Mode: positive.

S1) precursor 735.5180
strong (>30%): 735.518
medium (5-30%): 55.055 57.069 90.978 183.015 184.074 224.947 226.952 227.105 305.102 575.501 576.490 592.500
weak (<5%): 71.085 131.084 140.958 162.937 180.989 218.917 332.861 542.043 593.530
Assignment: Small ions: 71.085 C5H11+, 57.069 C4H9+, 55.055 C4H7+. Eluted at 20.3 min.

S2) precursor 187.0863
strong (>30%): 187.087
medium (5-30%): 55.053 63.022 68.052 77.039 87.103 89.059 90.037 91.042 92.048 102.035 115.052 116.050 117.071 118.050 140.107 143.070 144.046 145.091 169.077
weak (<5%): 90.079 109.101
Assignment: Composition C11H11N2O+; not identified further. This scan alone may not settle the call. Eluted at 20.4 min.

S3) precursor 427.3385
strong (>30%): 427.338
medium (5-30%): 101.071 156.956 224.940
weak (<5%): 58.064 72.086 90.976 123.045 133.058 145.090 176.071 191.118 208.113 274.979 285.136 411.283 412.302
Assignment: Small ions: 123.045 C7H7O2+, 101.071 C4H9N2O+, 58.064 C3H8N+. Eluted at 20.4 min.

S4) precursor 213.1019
strong (>30%): 169.077 [C11H9N2+ (C2H4O lost)] 213.102 [precursor]
medium (5-30%): 107.075 144.080 [C10H10N+ (C3H3NO lost)] 153.127 155.060 [C10H7N2+ (C3H6O lost)] 167.140 170.073 [C12H10O+•] 170.084 [C11H10N2+•] 198.078 199.086
weak (<5%): 102.047 132.066 143.062 143.073 156.062 168.069 171.084 185.121
Assignment: [M+H]+ of C13H12N2O; a weak lead is Harmine, COc1ccc2c(c1)[nH]c1c(C)nccc12 or something close to it. This scan alone may not settle the call. Eluted at 20.6 min.
Candidates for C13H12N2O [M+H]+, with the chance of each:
- Harmine, COc1ccc2c(c1)[nH]c1c(C)nccc12, p=39%
- 6-Methoxyharman, COc1ccc2[nH]c3c(C)nccc3c2c1, p=9%
- not listed, p=52%

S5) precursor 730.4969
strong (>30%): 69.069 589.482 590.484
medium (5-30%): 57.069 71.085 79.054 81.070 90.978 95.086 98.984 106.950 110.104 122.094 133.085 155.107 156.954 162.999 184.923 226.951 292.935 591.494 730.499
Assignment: Small ions: 155.107 C9H15O2+, 95.086 C7H11+, 81.070 C6H9+, 79.054 C6H7+, 71.085 C5H11+, 57.069 C4H9+. Eluted at 20.8 min.

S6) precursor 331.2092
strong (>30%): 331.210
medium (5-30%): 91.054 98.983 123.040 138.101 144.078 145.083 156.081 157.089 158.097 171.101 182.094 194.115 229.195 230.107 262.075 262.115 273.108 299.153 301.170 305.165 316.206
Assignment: Small ions: 91.054 C7H7+. Eluted at 23.3 min.

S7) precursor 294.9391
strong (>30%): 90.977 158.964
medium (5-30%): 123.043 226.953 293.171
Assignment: Reads as inorganic or metal-containing ion. Eluted at 26.6 min.

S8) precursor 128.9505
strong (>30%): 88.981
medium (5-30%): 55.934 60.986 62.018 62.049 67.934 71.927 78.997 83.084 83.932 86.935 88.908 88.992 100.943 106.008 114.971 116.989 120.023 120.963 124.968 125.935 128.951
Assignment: Reads as inorganic or metal-containing ion. Eluted at 27.6 min.

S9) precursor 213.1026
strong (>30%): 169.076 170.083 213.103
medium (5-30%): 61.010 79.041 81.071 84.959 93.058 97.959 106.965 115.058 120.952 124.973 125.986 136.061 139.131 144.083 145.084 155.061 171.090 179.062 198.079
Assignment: [M+H]+ of C13H12N2O; a weak lead is Harmine, COc1ccc2c(c1)[nH]c1c(C)nccc12 or something close to it. Eluted at 30.0 min.

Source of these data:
Organism or sample type: Pseudomonas aeruginosa
Mass spectrometer: timsTOF Pro
Run details: method: reversed-phase C18 LC-MS, ESI positive, timsTOF Pro; material: bacterial cell pellet; medium: LB medium; strain: isolate F1864; extract: methanol; time: grown to OD600 about 2
Study: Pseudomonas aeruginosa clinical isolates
